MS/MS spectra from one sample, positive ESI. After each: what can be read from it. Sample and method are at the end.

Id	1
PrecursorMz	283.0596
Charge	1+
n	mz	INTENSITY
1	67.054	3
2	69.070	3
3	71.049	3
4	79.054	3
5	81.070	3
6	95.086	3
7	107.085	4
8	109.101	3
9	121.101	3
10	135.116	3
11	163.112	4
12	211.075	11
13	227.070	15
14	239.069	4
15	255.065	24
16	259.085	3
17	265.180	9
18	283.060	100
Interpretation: Tentative composition C16H11O5+. It comes off at 5.3 min.
Annotated peaks: 211.075 = C14H11O2+ (loss of C2O3); 227.070 = C14H11O3+ (loss of C2O2); 239.069 = C15H11O3+ (loss of CO2); 255.065 = C15H11O4+ (loss of CO); 283.060 = C16H11O5+ (precursor)

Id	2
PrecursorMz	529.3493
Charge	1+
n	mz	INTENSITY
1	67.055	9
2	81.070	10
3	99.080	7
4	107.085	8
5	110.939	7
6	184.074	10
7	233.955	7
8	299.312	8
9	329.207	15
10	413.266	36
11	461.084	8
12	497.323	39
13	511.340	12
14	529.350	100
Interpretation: Tentative composition C30H50NaO6+. It comes off at 5.3 min.
Annotated peaks: 67.055 = C5H7+; 81.070 = C6H9+; 99.080 = C6H11O+; 107.085 = C8H11+; 329.207 = C19H30NaO3+; 413.266 = C24H38NaO4+ (loss of C6H12O2); 497.323 = C29H46NaO5+ (loss of CH4O); 511.340 = C30H48NaO5+ (loss of H2O); 529.350 = C30H50NaO6+ (precursor)
Chance of each structure for C30H50O6 [M+Na]+: CCCCCC(=O)OC1CCC2(C)C(C1)CC(O)C1C2CC(O)C2(C)C(C(C)CCC(=O)O)CCC12 29%; Gymnemagenin, CC1(C)CC2C3=CCC4C5(C)CCC(O)C(C)(CO)C5CCC4(C)C3(C)CC(O)C2(CO)C(O)C1O 11%; not listed 60%

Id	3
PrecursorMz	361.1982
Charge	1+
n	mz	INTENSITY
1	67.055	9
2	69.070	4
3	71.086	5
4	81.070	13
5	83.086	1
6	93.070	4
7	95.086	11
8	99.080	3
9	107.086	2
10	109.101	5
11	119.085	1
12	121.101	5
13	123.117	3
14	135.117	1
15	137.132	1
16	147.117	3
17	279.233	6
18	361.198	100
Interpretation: Tentative composition C19H30NaO5+. This ion alone may not settle the call. It comes off at 5.3 min.
Annotated peaks: 67.055 = C5H7+; 69.070 = C5H9+; 71.086 = C5H11+; 81.070 = C6H9+; 83.086 = C6H11+; 93.070 = C7H9+; 95.086 = C7H11+; 99.080 = C6H11O+; 107.086 = C8H11+; 109.101 = C8H13+; 119.085 = C9H11+; 121.101 = C9H13+; 123.117 = C9H15+; 135.117 = C10H15+; 137.132 = C10H17+; 147.117 = C11H15+; 361.198 = C19H30NaO5+ (precursor)

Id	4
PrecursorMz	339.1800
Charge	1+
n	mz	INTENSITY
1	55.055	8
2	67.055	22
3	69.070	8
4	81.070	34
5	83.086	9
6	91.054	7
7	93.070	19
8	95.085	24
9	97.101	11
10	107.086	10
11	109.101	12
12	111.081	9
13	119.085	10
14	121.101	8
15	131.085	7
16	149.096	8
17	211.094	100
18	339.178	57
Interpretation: Tentative composition C18H27O6+. This spectrum alone may not be enough to confirm it. It comes off at 5.3 min.
Annotated peaks: 55.055 = C4H7+; 67.055 = C5H7+; 69.070 = C5H9+; 81.070 = C6H9+; 83.086 = C6H11+; 91.054 = C7H7+; 93.070 = C7H9+; 95.085 = C7H11+; 97.101 = C7H13+; 107.086 = C8H11+; 109.101 = C8H13+; 111.081 = C7H11O+; 119.085 = C9H11+; 121.101 = C9H13+; 131.085 = C10H11+; 149.096 = C10H13O+ (loss of C8H14O5); 339.178 = C18H27O6+ (precursor)
Chance of each structure for C18H26O6 [M+H]+: bis(3-hydroxy-2,2-dimethylpropyl) benzene-1,4-dicarboxylate, CC(C)(CO)COC(=O)c1ccc(C(=O)OCC(C)(C)CO)cc1 18%; bis(5-hydroxypentyl) benzene-1,4-dicarboxylate, O=C(OCCCCCO)c1ccc(C(=O)OCCCCCO)cc1 12%; not listed 70%

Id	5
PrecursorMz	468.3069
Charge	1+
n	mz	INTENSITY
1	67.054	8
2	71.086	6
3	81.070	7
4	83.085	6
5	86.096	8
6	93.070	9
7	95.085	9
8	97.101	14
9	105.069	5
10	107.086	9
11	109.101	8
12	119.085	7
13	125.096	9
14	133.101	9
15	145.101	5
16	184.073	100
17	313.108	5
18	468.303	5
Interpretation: Tentative composition C22H47NO7P+. Class: Glycerophospholipids. It comes off at 5.6 min.
Annotated peaks: 67.054 = C5H7+; 71.086 = C5H11+; 81.070 = C6H9+; 83.085 = C6H11+; 86.096 = C5H12N+; 93.070 = C7H9+; 95.085 = C7H11+; 97.101 = C7H13+; 105.069 = C8H9+; 107.086 = C8H11+; 109.101 = C8H13+; 119.085 = C9H11+; 125.096 = C8H13O+; 133.101 = C10H13+; 145.101 = C11H13+; 184.073 = C5H15NO4P+; 468.303 = C22H47NO7P+ (precursor)

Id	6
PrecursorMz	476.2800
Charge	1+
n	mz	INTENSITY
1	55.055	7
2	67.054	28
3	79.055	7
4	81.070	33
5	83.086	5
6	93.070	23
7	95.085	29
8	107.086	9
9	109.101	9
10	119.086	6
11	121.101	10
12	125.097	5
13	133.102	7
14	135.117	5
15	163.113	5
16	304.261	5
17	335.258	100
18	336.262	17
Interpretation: Small ions: 133.102 C10H13+, 125.097 C8H13O+, 121.101 C9H13+, 109.101 C8H13+, 107.086 C8H11+, 95.085 C7H11+, 93.070 C7H9+, 83.086 C6H11+, 81.070 C6H9+, 79.055 C6H7+, 67.054 C5H7+, 55.055 C4H7+. It comes off at 5.6 min.

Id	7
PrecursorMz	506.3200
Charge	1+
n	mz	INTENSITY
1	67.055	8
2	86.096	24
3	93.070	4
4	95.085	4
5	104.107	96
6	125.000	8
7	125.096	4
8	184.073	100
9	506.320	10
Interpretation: Small ions: 104.107 C5H14NO+, 86.096 C5H12N+, 67.055 C5H7+. Often a marker: 104.107 (choline); isomers are possible. Tentative formulas, best first: C25H45N3NaO6+ 0.13. It comes off at 5.8 min.

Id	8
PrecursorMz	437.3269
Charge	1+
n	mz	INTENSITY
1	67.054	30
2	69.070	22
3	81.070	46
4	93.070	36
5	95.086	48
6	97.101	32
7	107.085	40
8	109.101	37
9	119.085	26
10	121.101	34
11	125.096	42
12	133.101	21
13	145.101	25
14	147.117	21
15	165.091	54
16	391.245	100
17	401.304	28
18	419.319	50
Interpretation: Small ions: 147.117 C11H15+, 145.101 C11H13+, 133.101 C10H13+, 125.096 C8H13O+, 121.101 C9H13+, 119.085 C9H11+, 109.101 C8H13+, 107.085 C8H11+, 97.101 C7H13+, 95.086 C7H11+, 93.070 C7H9+, 81.070 C6H9+, 69.070 C5H9+, 67.054 C5H7+. It comes off at 6.0 min.

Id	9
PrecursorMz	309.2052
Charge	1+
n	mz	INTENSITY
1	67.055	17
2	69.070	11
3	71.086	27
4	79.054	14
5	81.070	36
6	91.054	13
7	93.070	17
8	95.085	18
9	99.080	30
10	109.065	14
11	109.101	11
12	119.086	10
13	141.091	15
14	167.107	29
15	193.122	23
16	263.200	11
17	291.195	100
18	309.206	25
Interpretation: A weak lead: FA 18:4;O2, C18H28O4, [M+H]+. It comes off at 6.0 min.
Annotated peaks: 67.055 = C5H7+; 69.070 = C5H9+; 71.086 = C5H11+; 79.054 = C6H7+; 81.070 = C6H9+; 91.054 = C7H7+; 93.070 = C7H9+; 95.085 = C7H11+; 99.080 = C6H11O+; 109.065 = C7H9O+; 109.101 = C8H13+; 119.086 = C9H11+ (loss of C9H18O4); 141.091 = C8H13O2+ (loss of C10H16O2); 167.107 = C10H15O2+ (loss of C8H14O2); 193.122 = C12H17O2+ (loss of C6H12O2); 263.200 = C17H27O2+ (loss of CH2O2); 291.195 = C18H27O3+ (loss of H2O); 309.206 = C18H29O4+ (precursor)

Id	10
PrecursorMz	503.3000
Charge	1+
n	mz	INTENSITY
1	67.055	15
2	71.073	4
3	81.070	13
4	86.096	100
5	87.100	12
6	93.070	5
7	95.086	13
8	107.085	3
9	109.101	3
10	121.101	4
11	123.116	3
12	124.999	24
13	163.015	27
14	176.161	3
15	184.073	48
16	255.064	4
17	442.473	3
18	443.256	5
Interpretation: Small ions: 95.086 C7H11+, 93.070 C7H9+, 86.096 C5H12N+, 81.070 C6H9+, 67.055 C5H7+. It comes off at 6.0 min.

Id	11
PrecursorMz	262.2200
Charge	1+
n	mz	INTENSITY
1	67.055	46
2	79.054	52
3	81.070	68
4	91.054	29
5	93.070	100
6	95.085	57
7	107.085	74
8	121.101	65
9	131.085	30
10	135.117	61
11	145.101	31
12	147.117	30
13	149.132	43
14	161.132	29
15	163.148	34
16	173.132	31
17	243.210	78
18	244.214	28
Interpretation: Unassigned. It comes off at 6.1 min.

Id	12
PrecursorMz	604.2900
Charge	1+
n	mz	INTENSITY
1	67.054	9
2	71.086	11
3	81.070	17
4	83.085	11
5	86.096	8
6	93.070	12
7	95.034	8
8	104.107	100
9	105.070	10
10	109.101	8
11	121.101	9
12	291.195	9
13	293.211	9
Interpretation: Tentative formulas, best first: C35H42NO8+ 0.52. If right, neutral C35H41NO8, [M+H]+. If C35H42NO8+: fragments: 293.211 C18H29O3+, 291.195 C18H27O3+, 121.101 C9H13+, 109.101 C8H13+, 105.070 C8H9+, 104.107 C5H14NO+, 95.034 C2H7O4+, 93.070 C7H9+, 86.096 C5H12N+, 83.085 C6H11+, 81.070 C6H9+, 71.086 C5H11+, 67.054 C5H7+. It comes off at 6.1 min.

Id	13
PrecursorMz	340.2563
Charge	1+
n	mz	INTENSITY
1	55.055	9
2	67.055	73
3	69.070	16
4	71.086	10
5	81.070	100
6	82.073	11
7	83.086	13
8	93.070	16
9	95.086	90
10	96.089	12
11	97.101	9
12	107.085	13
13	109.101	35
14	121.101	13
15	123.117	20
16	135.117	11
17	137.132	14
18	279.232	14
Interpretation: Small ions: 137.132 C10H17+, 135.117 C10H15+, 123.117 C9H15+, 121.101 C9H13+, 109.101 C8H13+, 107.085 C8H11+, 97.101 C7H13+, 95.086 C7H11+, 93.070 C7H9+, 83.086 C6H11+, 81.070 C6H9+, 71.086 C5H11+, 69.070 C5H9+, 67.055 C5H7+, 55.055 C4H7+. It comes off at 6.1 min.

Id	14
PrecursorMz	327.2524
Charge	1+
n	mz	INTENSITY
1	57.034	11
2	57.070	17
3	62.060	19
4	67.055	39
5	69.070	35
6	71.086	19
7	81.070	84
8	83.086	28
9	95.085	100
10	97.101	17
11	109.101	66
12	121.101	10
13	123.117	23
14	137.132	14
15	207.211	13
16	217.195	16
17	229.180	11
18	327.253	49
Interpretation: Likely formula C19H34O4 ([M+H]+, ion C19H35O4+). It comes off at 6.2 min.
Annotated peaks: 57.034 = C3H5O+; 57.070 = C4H9+; 67.055 = C5H7+; 69.070 = C5H9+; 71.086 = C5H11+; 81.070 = C6H9+; 83.086 = C6H11+; 95.085 = C7H11+; 97.101 = C7H13+; 109.101 = C8H13+; 121.101 = C9H13+; 123.117 = C9H15+; 137.132 = C10H17+ (loss of C9H18O4); 207.211 = C15H27+ (loss of C4H8O4); 217.195 = C16H25+ (loss of C3H10O4); 229.180 = C13H25O3+ (loss of C6H10O); 327.253 = C19H35O4+ (precursor)

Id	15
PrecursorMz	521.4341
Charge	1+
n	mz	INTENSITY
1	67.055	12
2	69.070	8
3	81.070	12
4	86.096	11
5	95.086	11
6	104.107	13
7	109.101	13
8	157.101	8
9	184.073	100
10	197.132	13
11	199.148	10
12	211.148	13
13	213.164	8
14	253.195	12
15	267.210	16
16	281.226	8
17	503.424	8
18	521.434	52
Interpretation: Small ions: 157.101 C12H13+, 109.101 C8H13+, 104.107 C5H14NO+, 95.086 C7H11+, 86.096 C5H12N+, 81.070 C6H9+, 69.070 C5H9+, 67.055 C5H7+. It comes off at 6.4 min.

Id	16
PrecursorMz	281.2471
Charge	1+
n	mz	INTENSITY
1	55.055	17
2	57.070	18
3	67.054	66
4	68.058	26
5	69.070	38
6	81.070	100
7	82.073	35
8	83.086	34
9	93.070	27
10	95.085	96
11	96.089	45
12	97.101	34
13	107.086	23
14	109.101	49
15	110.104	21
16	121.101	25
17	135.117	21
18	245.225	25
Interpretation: A weak lead: FA 18:1;O, C18H34O3, [M+H-H2O]+. It comes off at 6.5 min.
Annotated peaks: 55.055 = C4H7+; 57.070 = C4H9+; 67.054 = C5H7+; 69.070 = C5H9+; 81.070 = C6H9+; 83.086 = C6H11+ (loss of C12H22O2); 93.070 = C7H9+ (loss of C11H24O2); 95.085 = C7H11+ (loss of C11H22O2); 97.101 = C7H13+ (loss of C11H20O2); 107.086 = C8H11+ (loss of C10H22O2); 109.101 = C8H13+ (loss of C10H20O2); 121.101 = C9H13+ (loss of C9H20O2); 135.117 = C10H15+ (loss of C8H18O2)

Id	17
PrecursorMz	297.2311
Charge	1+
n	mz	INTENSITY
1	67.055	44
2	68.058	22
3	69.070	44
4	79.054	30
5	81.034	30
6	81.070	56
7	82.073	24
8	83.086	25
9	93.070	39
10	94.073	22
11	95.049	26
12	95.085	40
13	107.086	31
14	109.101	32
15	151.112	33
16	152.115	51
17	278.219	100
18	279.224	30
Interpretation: Small ions: 109.101 C8H13+, 107.086 C8H11+, 95.085 C7H11+, 95.049 C6H7O+, 93.070 C7H9+, 83.086 C6H11+, 81.070 C6H9+, 81.034 C5H5O+, 79.054 C6H7+, 69.070 C5H9+, 67.055 C5H7+. It comes off at 6.6 min.

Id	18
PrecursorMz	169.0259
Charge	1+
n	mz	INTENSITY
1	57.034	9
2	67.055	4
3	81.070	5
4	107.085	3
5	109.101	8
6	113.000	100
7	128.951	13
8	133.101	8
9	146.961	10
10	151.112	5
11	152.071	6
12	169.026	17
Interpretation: Likely formula C4H9O5P ([M+H]+, ion C4H10O5P+). Class: Organic phosphoric acids and derivatives. It comes off at 6.7 min.
Annotated peaks: 57.034 = C3H5O+ (loss of CH5O4P); 113.000 = CH6O4P+ (loss of C3H4O); 169.026 = C4H10O5P+ (precursor)
Chance of each structure for C4H9O5P [M+H]+: methyl oxiran-2-ylmethyl hydrogen phosphate, COP(=O)(O)OCC1CO1 13%; COP1(=O)OCC(O)CO1 3%; not listed 84%

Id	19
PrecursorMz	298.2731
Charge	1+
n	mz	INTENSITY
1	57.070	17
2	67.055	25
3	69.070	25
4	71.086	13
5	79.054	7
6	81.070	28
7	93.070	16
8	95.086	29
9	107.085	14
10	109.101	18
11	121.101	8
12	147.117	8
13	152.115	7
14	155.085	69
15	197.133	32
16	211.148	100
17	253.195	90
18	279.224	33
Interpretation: Ion formula C18H36NO2+; adduct and structure open. It comes off at 6.7 min.

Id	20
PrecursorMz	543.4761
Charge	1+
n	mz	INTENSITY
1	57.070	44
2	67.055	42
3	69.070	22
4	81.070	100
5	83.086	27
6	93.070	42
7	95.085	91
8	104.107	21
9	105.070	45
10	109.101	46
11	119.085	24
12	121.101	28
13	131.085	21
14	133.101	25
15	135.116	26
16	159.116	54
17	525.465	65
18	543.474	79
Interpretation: Ion formula C36H63O3+; adduct and structure open. It comes off at 6.7 min.
Annotated peaks: 57.070 = C4H9+; 67.055 = C5H7+; 69.070 = C5H9+; 81.070 = C6H9+; 83.086 = C6H11+; 93.070 = C7H9+; 95.085 = C7H11+; 105.070 = C8H9+; 109.101 = C8H13+; 119.085 = C9H11+; 121.101 = C9H13+; 131.085 = C10H11+; 133.101 = C10H13+; 135.116 = C10H15+; 159.116 = C12H15+; 525.465 = C36H61O2+ (loss of H2O); 543.474 = C36H63O3+ (precursor)
Chance of each structure: CCCCCC=CCC=CCCCCCCCC(=O)OC(=O)CCCCCCCC=CCC=CCCCCC as [M+H]+ 6%; CCCCCCC1C=CC(CCCCCCCC(=O)O)C(C=CCCCCCCCC(=O)O)C1CCCCCC as [M+H-H2O]+ 4%; not listed 90%

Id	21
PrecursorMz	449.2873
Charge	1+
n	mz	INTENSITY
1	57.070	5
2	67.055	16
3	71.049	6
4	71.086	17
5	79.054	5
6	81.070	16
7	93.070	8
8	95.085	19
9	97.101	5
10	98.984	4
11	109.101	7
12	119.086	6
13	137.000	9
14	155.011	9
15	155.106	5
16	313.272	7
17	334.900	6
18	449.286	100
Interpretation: Small ions: 119.086 C9H11+, 109.101 C8H13+, 97.101 C7H13+, 95.085 C7H11+, 93.070 C7H9+, 81.070 C6H9+, 79.054 C6H7+, 71.086 C5H11+, 71.049 C4H7O+, 67.055 C5H7+, 57.070 C4H9+. Tentative formulas, best first: C24H42NaO6+ 0.08. It comes off at 6.9 min.

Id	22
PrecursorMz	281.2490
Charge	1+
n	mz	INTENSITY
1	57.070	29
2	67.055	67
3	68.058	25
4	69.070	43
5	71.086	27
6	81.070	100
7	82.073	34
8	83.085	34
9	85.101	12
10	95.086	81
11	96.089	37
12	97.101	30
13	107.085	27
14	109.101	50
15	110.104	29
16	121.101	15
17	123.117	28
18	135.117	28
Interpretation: Small ions: 135.117 C10H15+, 123.117 C9H15+, 121.101 C9H13+, 109.101 C8H13+, 107.085 C8H11+, 97.101 C7H13+, 95.086 C7H11+, 85.101 C6H13+, 83.085 C6H11+, 81.070 C6H9+, 71.086 C5H11+, 69.070 C5H9+, 67.055 C5H7+, 57.070 C4H9+. It comes off at 7.1 min.

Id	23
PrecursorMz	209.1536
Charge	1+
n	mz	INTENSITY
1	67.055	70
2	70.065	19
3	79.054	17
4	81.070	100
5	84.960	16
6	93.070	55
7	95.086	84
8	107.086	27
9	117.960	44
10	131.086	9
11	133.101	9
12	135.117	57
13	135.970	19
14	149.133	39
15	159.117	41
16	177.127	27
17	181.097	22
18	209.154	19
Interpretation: Precursor loses CH4O to 177.127, C2H4O2 to 149.133. Small ions: 149.133 C11H17+, 135.117 C10H15+, 133.101 C10H13+, 107.086 C8H11+, 95.086 C7H11+, 93.070 C7H9+, 81.070 C6H9+, 79.054 C6H7+, 67.055 C5H7+. It comes off at 7.3 min.

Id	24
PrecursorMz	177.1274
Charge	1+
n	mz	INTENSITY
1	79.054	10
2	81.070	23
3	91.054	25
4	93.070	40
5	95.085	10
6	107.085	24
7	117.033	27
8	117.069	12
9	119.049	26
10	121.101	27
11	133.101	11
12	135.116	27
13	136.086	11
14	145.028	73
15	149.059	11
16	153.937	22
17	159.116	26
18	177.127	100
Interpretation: Tentative composition C12H17O+. This spectrum alone may not be enough to confirm it. It comes off at 7.4 min.
Annotated peaks: 79.054 = C6H7+ (loss of C6H10O); 81.070 = C6H9+ (loss of C6H8O); 91.054 = C7H7+ (loss of C5H10O); 93.070 = C7H9+ (loss of C5H8O); 95.085 = C7H11+ (loss of C5H6O); 107.085 = C8H11+ (loss of C4H6O); 117.069 = C9H9+ (loss of C3H8O); 119.049 = C8H7O+ (loss of C4H10); 121.101 = C9H13+ (loss of C3H4O); 133.101 = C10H13+ (loss of C2H4O); 135.116 = C10H15+ (loss of C2H2O); 159.116 = C12H15+ (loss of H2O); 177.127 = C12H17O+ (precursor)

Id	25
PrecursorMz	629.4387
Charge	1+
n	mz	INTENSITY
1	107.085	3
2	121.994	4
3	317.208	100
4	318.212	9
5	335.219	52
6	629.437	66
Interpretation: Likely formula C36H62O7 ([M+Na]+, ion C36H62NaO7+). Class: Fatty Acyls. It comes off at 7.7 min.
Annotated peaks: 317.208 = C18H30NaO3+; 335.219 = C18H32NaO4+; 629.437 = C36H62NaO7+ (precursor)

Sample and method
Source given for the study: C57BL/6N
Instrument: Q Exactive
Time: pre sleep deprivation
Extract: methanol-water (1:1)
Latitude and longitude as deposited: 42.06 N, 87.67 W
Method: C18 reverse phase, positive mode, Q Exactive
Material: control food
Data set: ONR Primary - Stool
Tags: sleep, GNPS, ONR, Stool, Metabolomics
